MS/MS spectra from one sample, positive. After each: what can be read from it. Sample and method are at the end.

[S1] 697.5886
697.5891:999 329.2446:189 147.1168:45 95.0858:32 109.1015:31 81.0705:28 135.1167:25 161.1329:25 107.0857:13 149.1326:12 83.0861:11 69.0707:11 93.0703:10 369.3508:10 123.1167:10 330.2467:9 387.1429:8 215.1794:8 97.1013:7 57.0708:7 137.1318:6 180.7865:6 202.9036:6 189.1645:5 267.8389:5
The ion is C47H78NaO2+. Observed at 1147 s.

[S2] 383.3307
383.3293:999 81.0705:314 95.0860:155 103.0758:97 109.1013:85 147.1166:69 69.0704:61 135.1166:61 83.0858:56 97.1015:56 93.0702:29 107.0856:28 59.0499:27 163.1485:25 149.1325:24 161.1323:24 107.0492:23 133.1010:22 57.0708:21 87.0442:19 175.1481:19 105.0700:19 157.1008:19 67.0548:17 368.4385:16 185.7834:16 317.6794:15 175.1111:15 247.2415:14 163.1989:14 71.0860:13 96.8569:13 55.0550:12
Low-mass fragments fit 163.1485 C12H19+, 149.1325 C11H17+, 109.1013 C8H13+, 107.0856 C8H11+, 107.0492 C7H7O+, 105.0700 C8H9+, 103.0758 C5H11O2+, 97.1015 C7H13+, 95.0860 C7H11+, 93.0702 C7H9+, 87.0442 C4H7O2+, 83.0858 C6H11+, 81.0705 C6H9+, 69.0704 C5H9+, 67.0548 C5H7+. No formula scored well. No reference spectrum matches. Observed at 1148 s.

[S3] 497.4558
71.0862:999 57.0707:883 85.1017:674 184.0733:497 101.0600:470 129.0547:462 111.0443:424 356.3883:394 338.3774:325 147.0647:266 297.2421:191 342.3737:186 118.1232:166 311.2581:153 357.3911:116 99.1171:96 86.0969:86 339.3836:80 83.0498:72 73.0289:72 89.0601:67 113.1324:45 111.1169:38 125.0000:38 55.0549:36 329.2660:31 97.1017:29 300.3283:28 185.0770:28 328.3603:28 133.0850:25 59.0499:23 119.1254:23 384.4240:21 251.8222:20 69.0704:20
Low-mass fragments fit 129.0547 C6H9O3+, 118.1232 C6H16NO+, 111.0443 C6H7O2+, 101.0600 C5H9O2+, 99.1171 C7H15+, 89.0601 C4H9O2+, 86.0969 C5H12N+, 85.1017 C6H13+, 83.0498 C5H7O+, 73.0289 C3H5O2+, 71.0862 C5H11+. No formula scored well. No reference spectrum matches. Observed at 1149 s.

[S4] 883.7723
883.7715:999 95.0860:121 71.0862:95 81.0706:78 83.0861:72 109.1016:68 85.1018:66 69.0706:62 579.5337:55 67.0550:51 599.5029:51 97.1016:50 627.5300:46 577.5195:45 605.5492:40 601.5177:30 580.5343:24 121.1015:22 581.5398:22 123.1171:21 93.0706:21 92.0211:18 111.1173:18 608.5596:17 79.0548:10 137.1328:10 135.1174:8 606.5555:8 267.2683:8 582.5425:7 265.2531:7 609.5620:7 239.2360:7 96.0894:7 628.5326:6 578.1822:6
C55H104NaO6+; most likely C55H104O6 as [M+Na]+. No structure assigned. Likely class: Glycerolipids. Observed at 1151 s.
Peaks: 67.0550 = C5H7+; 69.0706 = C5H9+; 71.0862 = C5H11+; 79.0548 = C6H7+; 81.0706 = C6H9+; 83.0861 = C6H11+; 85.1018 = C6H13+; 93.0706 = C7H9+; 95.0860 = C7H11+; 97.1016 = C7H13+; 109.1016 = C8H13+; 111.1173 = C8H15+; 121.1015 = C9H13+; 123.1171 = C9H15+; 135.1174 = C10H15+; 137.1328 = C10H17+; 265.2531 = C18H33O+; 267.2683 = C18H35O+; 579.5337 = C35H72NaO4+; 599.5029 = C37H68NaO4+; 601.5177 = C37H70NaO4+; 605.5492 = C37H74NaO4+; 883.7715 = C55H104NaO6+ (precursor)

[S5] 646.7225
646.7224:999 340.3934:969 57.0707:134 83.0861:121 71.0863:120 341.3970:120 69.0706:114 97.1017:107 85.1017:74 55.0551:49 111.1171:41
Low-mass fragments fit 97.1017 C7H13+, 85.1017 C6H13+, 83.0861 C6H11+. No formula scored well. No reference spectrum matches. Observed at 1154 s.

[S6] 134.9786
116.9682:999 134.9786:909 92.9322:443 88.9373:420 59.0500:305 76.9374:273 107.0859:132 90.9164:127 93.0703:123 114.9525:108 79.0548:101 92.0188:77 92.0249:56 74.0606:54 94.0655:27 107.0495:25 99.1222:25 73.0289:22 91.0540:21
Likely inorganic or metal-containing ion. Observed at 1154 s.

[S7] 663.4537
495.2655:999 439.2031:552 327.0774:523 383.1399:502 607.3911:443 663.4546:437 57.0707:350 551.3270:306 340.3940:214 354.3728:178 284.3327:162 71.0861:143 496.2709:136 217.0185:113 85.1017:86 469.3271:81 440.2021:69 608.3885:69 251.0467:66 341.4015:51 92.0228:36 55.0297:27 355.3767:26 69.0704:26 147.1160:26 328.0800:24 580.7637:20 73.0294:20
The ion is C42H64O4P+. This scan alone may not settle the call. Observed at 1154 s.

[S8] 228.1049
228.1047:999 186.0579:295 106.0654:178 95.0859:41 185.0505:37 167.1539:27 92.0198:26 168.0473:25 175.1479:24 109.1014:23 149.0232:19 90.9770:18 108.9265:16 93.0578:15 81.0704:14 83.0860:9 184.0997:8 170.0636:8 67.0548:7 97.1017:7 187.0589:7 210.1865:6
Tentative composition C11H18NO2S+. The call may need more than this one scan. Observed at 1155 s.
Peaks: 81.0704 = C6H9+; 95.0859 = C7H11+; 106.0654 = C7H8N+; 109.1014 = C8H13+; 168.0473 = C8H10NOS+; 185.0505 = C8H11NO2S+•; 186.0579 = C8H12NO2S+; 228.1047 = C11H18NO2S+ (precursor)

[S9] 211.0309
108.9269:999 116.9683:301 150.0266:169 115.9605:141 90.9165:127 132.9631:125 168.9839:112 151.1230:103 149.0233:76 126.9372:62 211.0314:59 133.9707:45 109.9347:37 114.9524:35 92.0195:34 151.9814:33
Likely inorganic or metal-containing ion. Observed at 1156 s.

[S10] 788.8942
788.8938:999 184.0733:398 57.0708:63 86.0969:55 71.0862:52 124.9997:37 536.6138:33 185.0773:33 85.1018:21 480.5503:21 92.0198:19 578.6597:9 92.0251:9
Low-mass fragments fit 86.0969 C5H12N+, 85.1018 C6H13+, 71.0862 C5H11+. No formula scored well. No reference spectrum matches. Observed at 1156 s.

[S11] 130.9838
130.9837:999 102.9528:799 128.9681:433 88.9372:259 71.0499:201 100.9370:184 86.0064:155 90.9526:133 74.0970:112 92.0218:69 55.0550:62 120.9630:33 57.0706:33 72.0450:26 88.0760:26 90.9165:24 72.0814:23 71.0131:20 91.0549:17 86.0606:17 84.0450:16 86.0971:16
Neutral losses: C2H4 to 102.9528, C3H6 to 88.9372. No formula scored well. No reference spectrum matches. Observed at 1156 s.

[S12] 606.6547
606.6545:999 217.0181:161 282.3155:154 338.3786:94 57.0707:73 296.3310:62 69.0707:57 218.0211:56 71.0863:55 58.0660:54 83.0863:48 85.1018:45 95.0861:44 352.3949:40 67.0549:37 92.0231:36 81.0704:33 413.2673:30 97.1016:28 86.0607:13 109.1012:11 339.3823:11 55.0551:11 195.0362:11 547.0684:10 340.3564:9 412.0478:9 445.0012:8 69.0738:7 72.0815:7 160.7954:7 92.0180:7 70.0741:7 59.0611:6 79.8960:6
Low-mass fragments fit 109.1012 C8H13+, 97.1016 C7H13+, 95.0861 C7H11+, 86.0607 C4H8NO+, 85.1018 C6H13+, 81.0704 C6H9+, 67.0549 C5H7+. No formula scored well. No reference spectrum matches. Observed at 1157 s.

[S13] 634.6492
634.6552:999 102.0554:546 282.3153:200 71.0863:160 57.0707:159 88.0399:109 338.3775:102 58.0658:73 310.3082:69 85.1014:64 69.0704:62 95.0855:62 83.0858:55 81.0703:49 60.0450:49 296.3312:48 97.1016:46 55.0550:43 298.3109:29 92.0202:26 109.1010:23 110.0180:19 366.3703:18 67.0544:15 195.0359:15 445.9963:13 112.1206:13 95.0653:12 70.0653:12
Tentative composition C42H84NO2+. This scan alone may not settle the call. Observed at 1158 s.
Peaks: 55.0550 = C4H7+; 57.0707 = C4H9+; 58.0658 = C3H8N+; 60.0450 = C2H6NO+; 69.0704 = C5H9+; 71.0863 = C5H11+; 81.0703 = C6H9+; 83.0858 = C6H11+; 85.1014 = C6H13+; 88.0399 = C3H6NO2+; 95.0855 = C7H11+; 97.1016 = C7H13+; 102.0554 = C4H8NO2+; 109.1010 = C8H13+; 296.3312 = C20H42N+; 298.3109 = C19H40NO+; 634.6552 = C42H84NO2+ (precursor)

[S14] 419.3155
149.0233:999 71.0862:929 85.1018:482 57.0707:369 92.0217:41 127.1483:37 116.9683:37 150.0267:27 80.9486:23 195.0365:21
C26H43O4+; most likely C26H42O4 as [M+H]+. No structure assigned. Likely class: Benzene and substituted derivatives. Observed at 1158 s.
Peaks: 57.0707 = C4H9+; 71.0862 = C5H11+; 85.1018 = C6H13+; 149.0233 = C8H5O3+
Possible structures for C26H42O4 [M+H]+ (probability): Diisononyl phthalate, CC(C)CCCCCCOC(=O)c1ccccc1C(=O)OCCCCCCC(C)C, p=30%; Bis(3,5,5-trimethylhexyl) phthalate, CC(CCOC(=O)c1ccccc1C(=O)OCCC(C)CC(C)(C)C)CC(C)(C)C, p=5%; bis(2,4-dimethylheptyl) benzene-1,2-dicarboxylate, CCCC(C)CC(C)COC(=O)c1ccccc1C(=O)OCC(C)CC(C)CCC, p=3%; other, p=62%

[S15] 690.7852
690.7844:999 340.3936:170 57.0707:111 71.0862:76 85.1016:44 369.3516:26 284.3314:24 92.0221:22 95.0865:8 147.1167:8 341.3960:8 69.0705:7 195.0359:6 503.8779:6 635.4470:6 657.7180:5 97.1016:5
C48H100N+; most likely C48H99N as [M+H]+. No structure assigned. Likely class: Organonitrogen compounds. Observed at 1159 s.
Peaks: 57.0707 = C4H9+; 69.0705 = C5H9+; 71.0862 = C5H11+; 85.1016 = C6H13+; 284.3314 = C19H42N+; 690.7844 = C48H100N+ (precursor)

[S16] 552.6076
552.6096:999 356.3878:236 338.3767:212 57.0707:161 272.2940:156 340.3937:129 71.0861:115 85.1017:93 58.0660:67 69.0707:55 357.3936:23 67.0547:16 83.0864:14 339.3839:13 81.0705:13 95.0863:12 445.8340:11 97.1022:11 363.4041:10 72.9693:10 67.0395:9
C37H78NO+; most likely C37H78NO as [M]+. No structure assigned. Observed at 1159 s.

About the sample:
Source: Homo sapiens
Acquired on: Q-Exactive MS
Study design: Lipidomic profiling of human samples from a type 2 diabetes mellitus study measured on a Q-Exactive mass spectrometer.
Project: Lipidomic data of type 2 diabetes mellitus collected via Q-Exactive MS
Tags: metabolomics
